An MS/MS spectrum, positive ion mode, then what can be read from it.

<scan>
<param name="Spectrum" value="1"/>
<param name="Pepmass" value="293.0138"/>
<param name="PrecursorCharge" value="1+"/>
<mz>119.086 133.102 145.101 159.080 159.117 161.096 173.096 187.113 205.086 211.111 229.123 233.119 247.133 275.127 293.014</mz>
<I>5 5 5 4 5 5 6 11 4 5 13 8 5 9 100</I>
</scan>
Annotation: The ion is C9H10N4NaO2S2+. This ion alone may not settle the call. Elutes at 251 s.

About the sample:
Instrument: Q Exactive
Run type: blank
Dataset: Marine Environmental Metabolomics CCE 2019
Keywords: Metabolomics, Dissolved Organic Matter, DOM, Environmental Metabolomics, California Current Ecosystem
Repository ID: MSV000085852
